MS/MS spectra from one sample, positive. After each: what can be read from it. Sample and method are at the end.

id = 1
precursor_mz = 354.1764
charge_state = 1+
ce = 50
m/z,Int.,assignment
250.297,3813,
229.033,3489,
164.082,10000,C8H10N3O+
162.066,4956,C8H8N3O+
147.055,8296,C8H7N2O+
136.087,6938,C7H10N3+
134.072,8198,C7H8N3+
119.060,3943,C7H7N2+
97.870,3557,
84.081,9648,C5H10N+
ID: Ion C15H24N5O5+, likely [M+H]+ of C15H23N5O5; structure open. (p = 0.73). Retention time: 809 s.

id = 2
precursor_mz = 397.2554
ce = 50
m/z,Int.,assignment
344.047,572,
286.928,549,
271.110,561,
197.166,889,
156.077,8560,C6H10N3O2+
129.102,2751,C6H13N2O+
110.071,10000,C5H8N3+
86.096,889,C5H12N+
84.081,8760,C5H10N+
83.060,796,C4H7N2+
71.967,515,
ID: Tentatively CC(C)CC(NC(=O)C(N)CCCCN)C(=O)NC(Cc1cnc[nH]1)C(=O)O or a related isomer (C18H32N6O4, [M+H]+). Likely class: Polypeptides. (p = 0.52). Retention time: 810 s.
Structure candidates for C18H32N6O4 [M+H]+, most likely first: 7% CC(C)CC(NC(=O)C(N)CCCCN)C(=O)NC(Cc1cnc[nH]1)C(=O)O; 7% CCC(C)C(NC(=O)C(N)CCCCN)C(=O)NC(Cc1cnc[nH]1)C(=O)O; 86% something else

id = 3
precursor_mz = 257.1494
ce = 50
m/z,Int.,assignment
223.145,1875,
156.077,1642,
139.086,1779,C7H11N2O+
110.071,3877,
98.096,10000,C6H12N+
98.060,1603,C5H8NO+
84.081,4343,C5H10N+
70.065,982,C4H8N+
ID: Ion C12H21N2O4+, likely [M+H]+ of C12H20N2O4; structure open. Likely class: Carboxylic acids and derivatives. This scan alone may not settle the call. (p = 0.71) The spectrum may be mixed. Retention time: 810 s.
Structure candidates for C12H20N2O4 [M+H]+, most likely first: 9% CCC(C)C(NC(=O)CN1CCCC1=O)C(=O)O; 5% CC(C)CC(NC(=O)C1CCCN1C=O)C(=O)O (in silico); 5% CCC(C)C(NC(=O)C1CCCN1C=O)C(=O)O (in silico); 3% CC(C)CC(NC(=O)CN1CCCC1=O)C(=O)O; 78% something else

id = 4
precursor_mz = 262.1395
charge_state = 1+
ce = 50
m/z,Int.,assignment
151.008,464,
84.081,1205,C5H10N+
74.067,429,
70.065,10000,C4H8N+
ID: Ion C10H20N3O5+, likely [M+H]+ of C10H19N3O5; structure open. This scan alone may not settle the call. (p = 0.82). Retention time: 810 s.

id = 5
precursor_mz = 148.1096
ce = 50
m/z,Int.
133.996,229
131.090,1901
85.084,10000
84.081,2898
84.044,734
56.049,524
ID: Small ions: 84.081 C5H10N+, 56.049 C3H6N+. Commonly read as 84.081 (lysine or pipecolate immonium), though other structures fit. The spectrum may be mixed. Retention time: 811 s.

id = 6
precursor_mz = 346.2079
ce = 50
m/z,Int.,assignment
218.150,3381,C9H20N3O3+
129.102,5171,C6H13N2O+
129.066,4841,C5H9N2O2+
84.081,7998,C5H10N+
70.065,10000,C4H8N+
ID: Tentative composition C14H28N5O5+. (p = 0.77). Retention time: 811 s.
Structure candidates for C14H27N5O5 [M+H]+, most likely first: 28% Gln-Lys-Ala, CC(NC(=O)C(CCCCN)NC(=O)C(N)CCC(N)=O)C(=O)O; 9% Gln-Ala-Lys, CC(NC(=O)C(N)CCC(N)=O)C(=O)NC(CCCCN)C(=O)O; 63% something else

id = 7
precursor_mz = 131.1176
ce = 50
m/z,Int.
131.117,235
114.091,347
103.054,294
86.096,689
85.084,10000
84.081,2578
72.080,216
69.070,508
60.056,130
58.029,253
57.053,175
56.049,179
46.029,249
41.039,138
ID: Ion C6H15N2O+, likely [M+H]+ of C6H14N2O; structure open. Some main peaks are unassigned, so the spectrum may be mixed. The spectrum may be mixed. Retention time: 811 s.

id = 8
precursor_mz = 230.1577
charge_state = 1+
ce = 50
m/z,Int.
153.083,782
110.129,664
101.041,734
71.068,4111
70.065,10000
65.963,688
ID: The ion is C11H21N2O3+. Likely class: Carboxylic acids and derivatives. What was isolated is the M+1 isotope of that ion. (p = 0.95). Retention time: 811 s.

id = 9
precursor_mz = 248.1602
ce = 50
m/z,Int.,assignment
203.141,604,
147.112,1490,C6H15N2O2+
130.086,2573,C6H12NO2+
129.102,2059,C6H13N2O+
84.081,10000,C5H10N+
74.060,4241,C3H8NO+
70.065,1384,C4H8N+
56.049,1740,C3H6N+
ID: Likely Thr-Lys, CC(O)C(N)C(=O)NC(CCCCN)C(=O)O or a close isomer (C10H21N3O4, [M+H]+). (p = 0.73). Retention time: 812 s.
Structure candidates for C10H21N3O4 [M+H]+, most likely first: 73% Thr-Lys, CC(O)C(N)C(=O)NC(CCCCN)C(=O)O; 27% something else

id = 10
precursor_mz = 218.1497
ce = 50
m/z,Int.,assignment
160.952,1589,
129.101,1547,
95.094,1425,
95.083,1801,
84.081,10000,C5H10N+
ID: Tentative composition C9H20N3O3+. Likely class: Carboxylic acids and derivatives. (p = 0.71). Retention time: 812 s.

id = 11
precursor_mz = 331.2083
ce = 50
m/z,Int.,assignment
331.206,1287,C13H27N6O4+ precursor
211.156,1102,C10H19N4O+
147.115,850,
129.102,881,C6H13N2O+
112.087,1230,C5H10N3+
84.081,1431,C5H10N+
74.045,681,
72.081,1206,C4H10N+
70.065,10000,C4H8N+
ID: Tentatively Arg-Val-Gly, CC(C)C(NC(=O)C(N)CCCN=C(N)N)C(=O)NCC(=O)O or a related isomer (C13H26N6O4, [M+H]+). Likely class: Carboxylic acids and derivatives. (p = 0.51). Retention time: 812 s.
Structure candidates for C13H26N6O4 [M+H]+, most likely first: 27% Arg-Val-Gly, CC(C)C(NC(=O)C(N)CCCN=C(N)N)C(=O)NCC(=O)O; 73% something else

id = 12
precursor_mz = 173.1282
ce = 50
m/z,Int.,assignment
133.913,1257,
129.103,1146,
84.081,10000,C5H10N+
70.065,3354,C4H8N+
ID: Ion C8H17N2O2+, likely [M+H]+ of C8H16N2O2; structure open. (p = 0.72). Retention time: 812 s.

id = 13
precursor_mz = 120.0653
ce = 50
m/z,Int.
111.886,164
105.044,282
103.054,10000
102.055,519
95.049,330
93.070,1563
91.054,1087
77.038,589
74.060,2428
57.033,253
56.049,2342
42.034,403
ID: The ion is C4H10NO3+. Retention time: 812 s.

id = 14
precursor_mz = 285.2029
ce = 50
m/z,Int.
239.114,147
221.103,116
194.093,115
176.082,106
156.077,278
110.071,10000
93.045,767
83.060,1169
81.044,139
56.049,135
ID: Ranked ion formulas (unconfirmed): C12H25N6O2+ 0.59. Top candidate: [M+H]+ of C12H24N6O2. Under C12H25N6O2+: peaks explained: 110.071 C5H8N3+, 93.045 C5H5N2+, 83.060 C4H7N2+. The spectrum may be mixed. Retention time: 813 s.

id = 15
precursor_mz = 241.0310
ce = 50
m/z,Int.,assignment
195.148,3130,
191.930,1904,
120.012,2465,C3H6NO2S+
93.982,2412,
86.096,3640,C5H12N+
74.024,4431,C2H4NO2+
72.081,10000,C4H10N+
70.065,3850,C4H8N+
ID: Likely Cystine, NC(CSSCC(N)C(=O)O)C(=O)O (C6H12N2O4S2, [M+H]+). Likely class: Carboxylic acids and derivatives. (p = 0.78) The spectrum may be mixed. Retention time: 813 s.
Structure candidates for C6H12N2O4S2 [M+H]+, most likely first: 78% Cystine, NC(CSSCC(N)C(=O)O)C(=O)O; 22% something else

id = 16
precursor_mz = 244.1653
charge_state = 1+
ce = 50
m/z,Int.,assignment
153.003,323,
147.113,577,C6H15N2O2+
140.938,348,
130.086,703,C6H12NO2+
129.102,848,C6H13N2O+
116.070,752,C5H10NO2+
111.075,793,
110.071,731,C5H8N3+
101.107,638,C5H13N2+
99.100,344,
92.061,349,
84.081,9893,C5H10N+
70.065,10000,C4H8N+
ID: Tentatively Lysylproline, NCCCCC(N)C(=O)N1CCCC1C(=O)O or a related isomer (C11H21N3O3, [M+H]+). Likely class: Carboxylic acids and derivatives. (p = 0.50). Retention time: 814 s.
Structure candidates for C11H21N3O3 [M+H]+, most likely first: 17% Lysylproline, NCCCCC(N)C(=O)N1CCCC1C(=O)O; 14% prolyllysine, NCCCCC(NC(=O)C1CCCN1)C(=O)O; 69% something else

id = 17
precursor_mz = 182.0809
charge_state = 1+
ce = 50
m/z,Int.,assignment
136.076,10000,C8H10NO+
123.044,7129,C7H7O2+
119.048,7764,C8H7O+
91.054,6475,C7H7+
ID: Tentatively Tyrosine, NC(Cc1ccc(O)cc1)C(=O)O or a related isomer (C9H11NO3, [M+H]+). (p = 0.62). Retention time: 814 s.
Structure candidates for C9H11NO3 [M+H]+, most likely first: 43% Tyrosine, NC(Cc1ccc(O)cc1)C(=O)O; 5% 3-Hydroxyphenylalanine, NC(Cc1cccc(O)c1)C(=O)O; 4% o-Tyrosine, NC(Cc1ccccc1O)C(=O)O; 48% something else

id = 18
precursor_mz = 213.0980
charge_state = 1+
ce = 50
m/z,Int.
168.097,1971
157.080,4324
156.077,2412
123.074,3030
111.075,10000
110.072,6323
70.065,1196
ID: Tentative composition C8H13N4O3+. Retention time: 814 s.

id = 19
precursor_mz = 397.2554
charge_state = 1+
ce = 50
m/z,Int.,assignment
329.832,216,
329.401,201,
304.107,222,
269.160,1052,C12H21N4O3+
197.165,703,C11H21N2O+
156.077,9438,C6H10N3O2+
152.143,337,
129.102,2375,C6H13N2O+
110.071,10000,C5H8N3+
95.060,712,C5H7N2+
86.096,844,C5H12N+
84.081,7227,C5H10N+
69.070,217,
ID: Tentatively CC(C)CC(NC(=O)C(N)CCCCN)C(=O)NC(Cc1cnc[nH]1)C(=O)O or a related isomer (C18H32N6O4, [M+H]+). Likely class: Polypeptides. (p = 0.52). Retention time: 814 s.
Structure candidates for C18H32N6O4 [M+H]+, most likely first: 7% CC(C)CC(NC(=O)C(N)CCCCN)C(=O)NC(Cc1cnc[nH]1)C(=O)O; 7% CCC(C)C(NC(=O)C(N)CCCCN)C(=O)NC(Cc1cnc[nH]1)C(=O)O; 86% something else

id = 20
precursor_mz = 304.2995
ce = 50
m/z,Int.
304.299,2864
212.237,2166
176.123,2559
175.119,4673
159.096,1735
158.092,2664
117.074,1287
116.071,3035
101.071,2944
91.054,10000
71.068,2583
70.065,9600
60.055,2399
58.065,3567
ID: Likely Benzododecinium, CCCCCCCCCCCC[N+](C)(C)Cc1ccccc1 or a close isomer (C21H38N, [M]+). The spectrum may be mixed. Retention time: 814 s.

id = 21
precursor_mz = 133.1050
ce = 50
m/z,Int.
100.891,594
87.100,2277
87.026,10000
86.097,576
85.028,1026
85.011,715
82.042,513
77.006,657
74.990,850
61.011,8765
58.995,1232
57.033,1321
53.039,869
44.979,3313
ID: The ion is C6H14NO2+. What was isolated is the M+1 isotope of that ion. The spectrum may be mixed. Retention time: 815 s.

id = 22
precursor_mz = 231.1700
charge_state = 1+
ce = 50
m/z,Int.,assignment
138.825,1967,
123.934,1986,
109.015,2245,
87.865,1946,
86.097,6172,C5H12N+
74.060,8394,C3H8NO+
70.065,10000,C4H8N+
ID: Tentatively ValylIsoleucine, CCC(C)C(NC(=O)C(N)C(C)C)C(=O)O or a related isomer (C11H22N2O3, [M+H]+). Likely class: Carboxylic acids and derivatives. (p = 0.54). Retention time: 815 s.

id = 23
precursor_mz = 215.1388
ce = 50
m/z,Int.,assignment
215.139,316,C10H19N2O3+ precursor
187.124,172,
132.064,127,
116.070,195,
84.081,153,
72.081,182,
70.065,10000,C4H8N+
ID: Likely H-Pro-Val-OH, CC(C)C(NC(=O)C1CCCN1)C(=O)O or a close isomer (C10H18N2O3, [M+H]+). Likely class: Carboxylic acids and derivatives. (p = 0.78). Retention time: 815 s.
Structure candidates for C10H18N2O3 [M+H]+, most likely first: 78% H-Pro-Val-OH, CC(C)C(NC(=O)C1CCCN1)C(=O)O; 22% something else

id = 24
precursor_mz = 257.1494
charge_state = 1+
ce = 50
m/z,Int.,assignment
240.169,899,
223.145,3521,
221.152,687,
156.077,1313,
139.086,3066,C7H11N2O+
129.102,939,C6H13N2O+
111.091,667,C6H11N2+
110.072,2893,
98.096,10000,C6H12N+
98.060,1877,C5H8NO+
84.081,6299,C5H10N+
70.065,1694,C4H8N+
ID: Ion C12H21N2O4+, likely [M+H]+ of C12H20N2O4; structure open. Likely class: Carboxylic acids and derivatives. This scan alone may not settle the call. (p = 0.71) The spectrum may be mixed. Retention time: 816 s.
Structure candidates for C12H20N2O4 [M+H]+, most likely first: 9% CCC(C)C(NC(=O)CN1CCCC1=O)C(=O)O; 5% CC(C)CC(NC(=O)C1CCCN1C=O)C(=O)O (in silico); 5% CCC(C)C(NC(=O)C1CCCN1C=O)C(=O)O (in silico); 3% CC(C)CC(NC(=O)CN1CCCC1=O)C(=O)O; 78% something else

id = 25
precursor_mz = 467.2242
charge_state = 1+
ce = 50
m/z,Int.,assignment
424.398,2251,
304.161,3862,C11H22N5O5+
175.119,3191,C6H15N4O2+
174.174,2010,
95.060,2147,C5H7N2+
84.044,7471,C4H6NO+
70.065,10000,C4H8N+
ID: Tentatively Arg-Glu-Tyr, NC(N)=NCCCC(N)C(=O)NC(CCC(=O)O)C(=O)NC(Cc1ccc(O)cc1)C(=O)O or a related isomer (C20H30N6O7, [M+H]+). This scan alone may not settle the call. (p = 0.52). Retention time: 816 s.
Structure candidates for C20H30N6O7 [M+H]+, most likely first: 21% Arg-Glu-Tyr, NC(N)=NCCCC(N)C(=O)NC(CCC(=O)O)C(=O)NC(Cc1ccc(O)cc1)C(=O)O; 3% Glu-Arg-Tyr, NC(N)=NCCCC(NC(=O)C(N)CCC(=O)O)C(=O)NC(Cc1ccc(O)cc1)C(=O)O; 76% something else

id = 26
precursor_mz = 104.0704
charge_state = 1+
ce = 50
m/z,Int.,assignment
104.071,801,C4H10NO2+ precursor
87.044,413,C4H7O2+
74.060,635,C3H8NO+
61.011,4656,
58.065,897,C3H8N+
57.033,828,C3H5O+
56.049,10000,C3H6N+
ID: Ion C4H10NO2+, likely [M+H]+ of C4H9NO2; structure open. (p = 0.86). Retention time: 816 s.
Structure candidates for C4H9NO2 [M+H]+, most likely first: 11% (3-aminooxetan-3-yl)methanol, NC1(CO)COC1; 89% something else

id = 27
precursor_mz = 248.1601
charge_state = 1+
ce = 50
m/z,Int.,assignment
248.160,340,C10H22N3O4+ precursor
216.214,197,
189.929,224,
147.113,1283,C6H15N2O2+
130.086,2708,C6H12NO2+
129.102,2024,C6H13N2O+
101.108,277,
84.081,10000,C5H10N+
74.060,3237,C3H8NO+
71.068,285,
70.065,595,C4H8N+
57.033,265,
56.049,944,C3H6N+
ID: Likely Thr-Lys, CC(O)C(N)C(=O)NC(CCCCN)C(=O)O or a close isomer (C10H21N3O4, [M+H]+). Likely class: Carboxylic acids and derivatives. (p = 0.73). Retention time: 816 s.
Structure candidates for C10H21N3O4 [M+H]+, most likely first: 73% Thr-Lys, CC(O)C(N)C(=O)NC(CCCCN)C(=O)O; 27% something else

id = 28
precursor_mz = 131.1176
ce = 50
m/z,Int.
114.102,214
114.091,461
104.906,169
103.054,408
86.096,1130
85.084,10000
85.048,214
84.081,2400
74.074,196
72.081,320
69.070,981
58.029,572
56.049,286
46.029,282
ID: The ion is C6H15N2O+. Some main peaks are unassigned, so the spectrum may be mixed. The spectrum may be mixed. Retention time: 816 s.

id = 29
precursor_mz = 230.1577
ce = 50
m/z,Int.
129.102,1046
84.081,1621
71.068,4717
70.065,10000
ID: Ion C11H21N2O3+, likely [M+H]+ of C11H20N2O3; structure open. What was isolated is the M+1 isotope of that ion. (p = 0.72). Retention time: 817 s.

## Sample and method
Species: Escherichia coli
Instrument: Thermo Orbitrap Exploris 240
Material: culture supernatant
Strain: clinical isolate
Dose: 4x MIC
Time: 0 h
Data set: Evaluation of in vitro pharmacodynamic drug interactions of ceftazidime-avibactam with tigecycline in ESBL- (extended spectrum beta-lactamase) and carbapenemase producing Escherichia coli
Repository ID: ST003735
